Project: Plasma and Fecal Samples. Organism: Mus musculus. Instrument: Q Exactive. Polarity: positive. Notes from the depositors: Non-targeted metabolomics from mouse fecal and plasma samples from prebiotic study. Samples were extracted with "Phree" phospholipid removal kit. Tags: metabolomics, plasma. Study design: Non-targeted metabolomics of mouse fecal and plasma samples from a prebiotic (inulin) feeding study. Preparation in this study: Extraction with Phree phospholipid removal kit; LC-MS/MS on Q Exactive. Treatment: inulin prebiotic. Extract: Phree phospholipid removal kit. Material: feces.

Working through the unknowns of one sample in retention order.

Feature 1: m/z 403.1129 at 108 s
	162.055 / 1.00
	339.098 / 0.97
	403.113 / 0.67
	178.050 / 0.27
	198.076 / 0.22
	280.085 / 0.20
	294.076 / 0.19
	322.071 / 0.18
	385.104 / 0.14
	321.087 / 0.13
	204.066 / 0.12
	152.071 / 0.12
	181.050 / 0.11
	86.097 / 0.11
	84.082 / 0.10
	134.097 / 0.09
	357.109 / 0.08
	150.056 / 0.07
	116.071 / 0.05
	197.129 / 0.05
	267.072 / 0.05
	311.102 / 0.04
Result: Ion C19H19N2O8+, likely [M+H]+ of C19H18N2O8; structure open. Likely class: Carboxylic acids and derivatives.
Fragment ions: 84.082: C5H10N+; 86.097: C5H12N+; 116.071: C5H10NO2+; 134.097: C9H12N+; 150.056: C8H8NO2+; 152.071: C8H10NO2+; 162.055: C9H8NO2+; 178.050: C9H8NO3+; 181.050: C9H9O4+; 198.076: C9H12NO4+; 204.066: C11H10NO3+; 280.085: C16H12N2O3+•; 294.076: C17H12NO4+; 321.087: C18H13N2O4+ (loss of CH6O4); 322.071: C18H12NO5+ (loss of CH7NO3); 339.098: C18H15N2O5+ (loss of CH2O2 + H2O); 357.109: C18H17N2O6+ (loss of CH2O2); 385.104: C19H17N2O7+ (loss of H2O); 403.113: C19H19N2O8+ (precursor)

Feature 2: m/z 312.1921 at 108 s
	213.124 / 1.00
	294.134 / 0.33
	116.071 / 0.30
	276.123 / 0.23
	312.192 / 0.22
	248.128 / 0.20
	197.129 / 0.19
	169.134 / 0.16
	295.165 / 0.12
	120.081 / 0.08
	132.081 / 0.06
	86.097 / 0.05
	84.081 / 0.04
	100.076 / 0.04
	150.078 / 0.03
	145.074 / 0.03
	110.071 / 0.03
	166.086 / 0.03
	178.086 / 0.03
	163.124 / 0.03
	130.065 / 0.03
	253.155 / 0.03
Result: Likely Val-pro-pro, CC(C)C(N)C(=O)N1CCCC1C(=O)N1CCCC1C(=O)O or a close isomer (C15H25N3O4, [M+H]+).
Possible structures for C15H25N3O4 [M+H]+ (probability): 46% Val-pro-pro, CC(C)C(N)C(=O)N1CCCC1C(=O)N1CCCC1C(=O)O; 54% something else
Fragment ions: 84.081: C5H10N+; 86.097: C5H12N+; 100.076: C5H10NO+; 116.071: C5H10NO2+; 120.081: C8H10N+; 132.081: C9H10N+; 169.134: C9H17N2O+; 197.129: C10H17N2O2+; 213.124: C10H17N2O3+ (loss of C5H9NO); 248.128: C14H18NO3+ (loss of CH8N2O); 295.165: C15H23N2O4+ (loss of NH3); 312.192: C15H26N3O4+ (precursor)

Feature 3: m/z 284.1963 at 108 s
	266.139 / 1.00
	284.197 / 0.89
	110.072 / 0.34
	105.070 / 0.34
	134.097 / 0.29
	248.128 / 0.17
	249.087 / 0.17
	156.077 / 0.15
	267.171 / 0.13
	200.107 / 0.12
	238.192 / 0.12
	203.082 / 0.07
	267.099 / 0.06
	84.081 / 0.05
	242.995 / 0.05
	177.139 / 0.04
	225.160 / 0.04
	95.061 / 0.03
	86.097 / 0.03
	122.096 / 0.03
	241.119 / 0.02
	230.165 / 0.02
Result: The ion is C14H26N3O3+. A better scan would help confirm this.

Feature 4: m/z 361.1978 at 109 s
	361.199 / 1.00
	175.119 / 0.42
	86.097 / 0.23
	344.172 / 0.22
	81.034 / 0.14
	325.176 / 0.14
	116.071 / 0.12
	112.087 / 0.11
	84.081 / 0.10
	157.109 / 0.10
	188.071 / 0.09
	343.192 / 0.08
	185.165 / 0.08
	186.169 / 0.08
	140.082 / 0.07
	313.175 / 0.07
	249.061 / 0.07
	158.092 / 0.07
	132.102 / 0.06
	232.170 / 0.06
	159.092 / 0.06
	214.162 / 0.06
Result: Tentatively N=C(N)NCCCC(N)C(=O)NC(Cc1c[nH]c2ccccc12)C(=O)O or a related isomer (C17H24N6O3, [M+H]+).
Possible structures for C17H24N6O3 [M+H]+ (probability): 41% N=C(N)NCCCC(N)C(=O)NC(Cc1c[nH]c2ccccc12)C(=O)O; 14% tryptophylarginine, NC(N)=NCCCC(NC(=O)C(N)Cc1c[nH]c2ccccc12)C(=O)O; 45% something else
Fragment ions: 81.034: C5H5O+; 84.081: C5H10N+; 86.097: C5H12N+; 112.087: C5H10N3+; 116.071: C5H10NO2+; 132.102: C6H14NO2+; 140.082: C6H10N3O+; 157.109: C6H13N4O+; 158.092: C6H12N3O2+; 159.092: C10H11N2+; 175.119: C6H15N4O2+; 185.165: C10H21N2O+; 188.071: C11H10NO2+; 344.172: C17H22N5O3+ (loss of NH3); 361.199: C17H25N6O3+ (precursor)

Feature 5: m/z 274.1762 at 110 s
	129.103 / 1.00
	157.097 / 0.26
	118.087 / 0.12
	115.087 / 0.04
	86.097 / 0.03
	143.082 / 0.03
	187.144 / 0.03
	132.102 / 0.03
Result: Tentatively Gly-Val-Val, CC(C)C(NC(=O)C(NC(=O)CN)C(C)C)C(=O)O or a related isomer (C12H23N3O4, [M+H]+).
Possible structures for C12H23N3O4 [M+H]+ (probability): 62% Gly-Val-Val, CC(C)C(NC(=O)C(NC(=O)CN)C(C)C)C(=O)O; 38% something else
Fragment ions: 115.087: C5H11N2O+; 118.087: C5H12NO2+; 129.103: C6H13N2O+; 157.097: C7H13N2O2+

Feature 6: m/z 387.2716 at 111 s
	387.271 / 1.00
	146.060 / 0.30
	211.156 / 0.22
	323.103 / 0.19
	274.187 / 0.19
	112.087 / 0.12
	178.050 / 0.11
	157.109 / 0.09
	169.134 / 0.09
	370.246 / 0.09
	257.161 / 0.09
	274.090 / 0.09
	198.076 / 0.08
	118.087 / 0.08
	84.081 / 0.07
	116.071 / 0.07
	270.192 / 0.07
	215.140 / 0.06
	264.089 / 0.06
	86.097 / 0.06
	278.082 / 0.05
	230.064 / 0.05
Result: Best ion formula, uncertain: C17H35N6O4+.
Fragment ions: 84.081: C5H10N+; 86.097: C5H12N+; 112.087: C5H10N3+; 116.071: C5H10NO2+; 118.087: C5H12NO2+; 146.060: C9H8NO+; 157.109: C6H13N4O+; 169.134: C9H17N2O+; 178.050: C9H8NO3+; 198.076: C9H12NO4+; 211.156: C10H19N4O+; 215.140: C10H19N2O3+; 257.161: C11H21N4O3+; 270.192: C12H24N5O2+; 274.187: C11H24N5O3+; 370.246: C17H32N5O4+ (loss of NH3); 387.271: C17H35N6O4+ (precursor)

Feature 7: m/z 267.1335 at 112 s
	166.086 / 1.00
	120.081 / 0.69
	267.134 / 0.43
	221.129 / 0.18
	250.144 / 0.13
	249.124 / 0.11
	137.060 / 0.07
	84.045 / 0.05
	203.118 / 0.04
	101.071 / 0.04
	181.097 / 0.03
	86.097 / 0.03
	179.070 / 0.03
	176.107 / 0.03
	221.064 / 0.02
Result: Likely H-Thr-Phe-OH, CC(O)C(N)C(=O)NC(Cc1ccccc1)C(=O)O or a close isomer (C13H18N2O4, [M+H]+). Likely class: Carboxylic acids and derivatives.
Possible structures for C13H18N2O4 [M+H]+ (probability): 85% H-Thr-Phe-OH, CC(O)C(N)C(=O)NC(Cc1ccccc1)C(=O)O; 15% something else
Fragment ions: 84.045: C4H6NO+; 120.081: C8H10N+; 137.060: C8H9O2+; 166.086: C9H12NO2+; 221.129: C12H17N2O2+ (loss of CH2O2); 249.124: C13H17N2O3+ (loss of H2O); 267.134: C13H19N2O4+ (precursor)

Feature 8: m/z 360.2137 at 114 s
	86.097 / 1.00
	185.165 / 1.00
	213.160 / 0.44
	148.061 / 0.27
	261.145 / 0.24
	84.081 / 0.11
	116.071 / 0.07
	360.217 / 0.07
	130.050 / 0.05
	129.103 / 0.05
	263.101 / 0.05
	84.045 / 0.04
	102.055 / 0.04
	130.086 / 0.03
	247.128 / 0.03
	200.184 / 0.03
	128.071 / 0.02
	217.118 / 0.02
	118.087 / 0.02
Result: Tentatively Ile-Val-Glu, CCC(C)C(N)C(=O)NC(C(=O)NC(CCC(=O)O)C(=O)O)C(C)C or a related isomer (C16H29N3O6, [M+H]+).
Possible structures for C16H29N3O6 [M+H]+ (probability): 18% Leu-Val-Glu, CC(C)CC(N)C(=O)NC(C(=O)NC(CCC(=O)O)C(=O)O)C(C)C; 9% Ile-Val-Glu, CCC(C)C(N)C(=O)NC(C(=O)NC(CCC(=O)O)C(=O)O)C(C)C; 4% Val-Leu-Glu, CC(C)CC(NC(=O)C(N)C(C)C)C(=O)NC(CCC(=O)O)C(=O)O; 69% something else
Fragment ions: 84.045: C4H6NO+; 84.081: C5H10N+; 86.097: C5H12N+; 116.071: C5H10NO2+; 129.103: C6H13N2O+; 130.050: C5H8NO3+; 148.061: C5H10NO4+; 185.165: C10H21N2O+; 213.160: C11H21N2O2+; 261.145: C11H21N2O5+ (loss of C5H9NO); 360.217: C16H30N3O6+ (precursor)
